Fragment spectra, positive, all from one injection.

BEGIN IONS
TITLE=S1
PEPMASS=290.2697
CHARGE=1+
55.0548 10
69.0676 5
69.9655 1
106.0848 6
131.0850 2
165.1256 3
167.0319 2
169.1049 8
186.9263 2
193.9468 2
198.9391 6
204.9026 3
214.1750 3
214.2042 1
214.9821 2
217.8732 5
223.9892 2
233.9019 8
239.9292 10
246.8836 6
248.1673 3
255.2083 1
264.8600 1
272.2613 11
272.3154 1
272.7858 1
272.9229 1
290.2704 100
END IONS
Ion formula probably C16H36NO3+. A better scan would help confirm this. RT 661 s.

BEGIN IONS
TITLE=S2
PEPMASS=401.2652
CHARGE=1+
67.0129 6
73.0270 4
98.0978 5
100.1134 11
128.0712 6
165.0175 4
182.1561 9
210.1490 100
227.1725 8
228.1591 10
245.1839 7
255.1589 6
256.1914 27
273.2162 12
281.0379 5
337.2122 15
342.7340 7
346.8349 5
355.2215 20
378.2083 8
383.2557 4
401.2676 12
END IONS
Mass differences fit C2H6O to 355.2215. Formula candidates: C20H37N2O6+ (57% of fragment height). If right, neutral C20H36N2O6, [M+H]+. If C20H37N2O6+: fragment formulas: 383.2557 C20H35N2O5+, 355.2215 C18H31N2O5+, 337.2122 C18H29N2O4+, 273.2162 C14H29N2O3+, 256.1914 C14H26NO3+, 255.1589 C14H23O4+, 228.1591 C12H22NO3+, 210.1490 C12H20NO2+, 165.0175 C8H5O4+, 128.0712 C6H10NO2+. RT 663 s.

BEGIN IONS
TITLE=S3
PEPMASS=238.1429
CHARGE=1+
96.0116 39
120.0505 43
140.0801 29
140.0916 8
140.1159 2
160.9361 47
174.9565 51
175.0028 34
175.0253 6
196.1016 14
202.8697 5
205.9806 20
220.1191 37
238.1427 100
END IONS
The ion is C11H21NNaO3+. This ion alone may not settle the call. Some main peaks are unassigned, so the spectrum may be mixed. RT 676 s.

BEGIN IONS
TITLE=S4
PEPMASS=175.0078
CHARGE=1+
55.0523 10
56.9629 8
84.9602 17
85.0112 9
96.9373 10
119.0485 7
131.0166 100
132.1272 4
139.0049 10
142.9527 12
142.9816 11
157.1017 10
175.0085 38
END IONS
Mass differences fit CH4O to 142.9816, CO2 to 131.0166. RT 675 s.

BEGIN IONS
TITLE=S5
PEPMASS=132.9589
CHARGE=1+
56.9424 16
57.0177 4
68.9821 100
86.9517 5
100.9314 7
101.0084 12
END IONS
Likely inorganic or metal-containing ion. Confidence 0.80. RT 686 s.

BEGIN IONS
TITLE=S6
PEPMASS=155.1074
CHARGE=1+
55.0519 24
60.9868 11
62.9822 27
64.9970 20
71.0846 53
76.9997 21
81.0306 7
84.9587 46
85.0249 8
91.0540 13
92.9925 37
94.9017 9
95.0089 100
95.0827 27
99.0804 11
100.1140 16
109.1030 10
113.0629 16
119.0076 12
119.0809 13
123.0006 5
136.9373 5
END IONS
Ion formula probably C9H15O2+. Some main peaks are unassigned, so the spectrum may be mixed. RT 686 s.

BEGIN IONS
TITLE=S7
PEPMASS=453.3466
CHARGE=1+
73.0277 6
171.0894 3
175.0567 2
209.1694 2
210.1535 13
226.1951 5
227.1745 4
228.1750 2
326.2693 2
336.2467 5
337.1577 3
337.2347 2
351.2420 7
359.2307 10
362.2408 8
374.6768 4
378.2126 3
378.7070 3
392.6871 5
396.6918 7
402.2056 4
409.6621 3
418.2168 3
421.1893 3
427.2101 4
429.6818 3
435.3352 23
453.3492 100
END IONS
Mass differences fit H2O to 435.3352. RT 671 s.

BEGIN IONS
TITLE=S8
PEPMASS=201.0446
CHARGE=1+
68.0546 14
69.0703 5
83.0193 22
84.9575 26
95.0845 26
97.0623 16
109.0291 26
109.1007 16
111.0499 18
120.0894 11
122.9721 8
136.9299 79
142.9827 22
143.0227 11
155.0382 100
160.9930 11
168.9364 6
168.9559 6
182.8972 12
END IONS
Mass differences fit CH2O2 to 155.0382. RT 678 s.

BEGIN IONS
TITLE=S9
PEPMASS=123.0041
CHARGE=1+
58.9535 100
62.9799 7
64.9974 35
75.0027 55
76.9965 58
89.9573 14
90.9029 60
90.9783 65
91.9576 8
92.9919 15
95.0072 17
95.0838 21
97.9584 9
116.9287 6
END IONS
Likely inorganic or metal-containing ion. A better scan would help confirm this. Confidence 0.78. RT 685 s.

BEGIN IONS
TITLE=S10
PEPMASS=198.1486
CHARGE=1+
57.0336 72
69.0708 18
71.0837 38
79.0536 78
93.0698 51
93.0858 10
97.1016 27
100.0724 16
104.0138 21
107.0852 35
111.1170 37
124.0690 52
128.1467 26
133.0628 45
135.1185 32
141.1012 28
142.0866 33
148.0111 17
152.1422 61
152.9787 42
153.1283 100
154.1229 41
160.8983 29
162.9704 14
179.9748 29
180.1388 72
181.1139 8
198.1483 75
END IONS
Ion C11H20NO2+, likely [M+H]+ of C11H19NO2; structure open. A better scan would help confirm this. Confidence 0.75. RT 677 s.
Annotated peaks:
- m/z 57.0336 C3H5O+
- m/z 69.0708 C5H9+
- m/z 79.0536 C6H7+
- m/z 93.0698 C7H9+
- m/z 97.1016 C7H13+
- m/z 107.0852 C8H11+ (C3H9NO2 lost)
- m/z 111.1170 C8H15+ (C3H5NO2 lost)
- m/z 142.0866 C7H12NO2+ (C4H8 lost)
- m/z 153.1283 C10H17O+ (CH3NO lost)
- m/z 154.1229 C9H16NO+ (C2H4O lost)
- m/z 180.1388 C11H18NO+ (H2O lost)
- m/z 198.1483 C11H20NO2+ precursor
Possible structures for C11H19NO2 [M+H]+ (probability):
- azacyclododecane-2,12-dione, O=C1CCCCCCCCCC(=O)N1 (0.19)
- other (0.81)

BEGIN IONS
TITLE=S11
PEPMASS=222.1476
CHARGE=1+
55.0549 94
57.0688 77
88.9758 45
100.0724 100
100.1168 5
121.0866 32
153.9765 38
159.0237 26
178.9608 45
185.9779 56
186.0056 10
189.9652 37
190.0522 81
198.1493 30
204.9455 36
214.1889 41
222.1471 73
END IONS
The ion is C11H21NNaO2+. This ion alone may not settle the call. Some main peaks are unassigned, so the spectrum may be mixed. RT 683 s.

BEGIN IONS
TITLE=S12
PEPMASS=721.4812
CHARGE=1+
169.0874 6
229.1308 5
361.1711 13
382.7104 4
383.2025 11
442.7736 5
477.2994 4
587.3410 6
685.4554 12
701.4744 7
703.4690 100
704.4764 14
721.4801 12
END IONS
Ion C43H65N2O7+, likely [M+H]+ of C43H64N2O7; structure open. Confidence 0.82. RT 668 s.
Annotated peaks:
- m/z 361.1711 C26H21N2+
- m/z 383.2025 C27H27O2+
- m/z 477.2994 C31H41O4+
- m/z 685.4554 C43H61N2O5+ (2 H2O lost)
- m/z 703.4690 C43H63N2O6+ (H2O lost)
- m/z 704.4764 C43H64N2O6+•
- m/z 721.4801 C43H65N2O7+ precursor

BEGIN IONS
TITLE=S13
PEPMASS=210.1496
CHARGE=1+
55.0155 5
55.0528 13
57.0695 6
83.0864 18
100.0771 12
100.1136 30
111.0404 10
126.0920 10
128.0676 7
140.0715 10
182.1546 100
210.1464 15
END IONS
The ion is C12H20NO2+. A better scan would help confirm this. Confidence 0.97. RT 667 s.
Annotated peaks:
- m/z 57.0695 C4H9+
- m/z 83.0864 C6H11+
- m/z 126.0920 C7H12NO+ (C5H8O lost)
- m/z 140.0715 C7H10NO2+ (C5H10 lost)
- m/z 182.1546 C11H20NO+ (CO lost)

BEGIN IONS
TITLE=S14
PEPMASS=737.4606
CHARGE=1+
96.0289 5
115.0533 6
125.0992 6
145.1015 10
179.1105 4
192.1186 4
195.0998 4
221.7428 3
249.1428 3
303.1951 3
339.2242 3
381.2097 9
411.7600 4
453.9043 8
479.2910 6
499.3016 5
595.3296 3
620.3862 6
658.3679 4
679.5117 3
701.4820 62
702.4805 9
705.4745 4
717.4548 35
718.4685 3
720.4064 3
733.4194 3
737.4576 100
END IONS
Mass differences fit HF to 717.4548, HCl to 701.4820. RT 670 s.

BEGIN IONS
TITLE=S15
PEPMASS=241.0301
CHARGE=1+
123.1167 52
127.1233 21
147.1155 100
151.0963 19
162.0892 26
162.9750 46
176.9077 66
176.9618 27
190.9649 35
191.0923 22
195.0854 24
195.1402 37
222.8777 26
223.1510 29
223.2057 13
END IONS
No confident match or formula. RT 684 s.

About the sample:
Organism or sample type: Mus musculus
Instrument: 6545 Q-TOF LC/MS
Preparation in this study: BALF extracted with chloroform-methanol-water (1:3:1); Agilent 6545 Q-TOF, Poroshell 120 SB-C18 reversed-phase column, positive ESI mode, MS1 threshold 1E4, MS2 1E3.
Sample: extract: chloroform-methanol-water (1:3:1); latitude and longitude as deposited: 40.00 N, 83.02 W; material: bronchoalveolar lavage fluid; treatment: ARDS, sham treatment; health: ARDS
Title: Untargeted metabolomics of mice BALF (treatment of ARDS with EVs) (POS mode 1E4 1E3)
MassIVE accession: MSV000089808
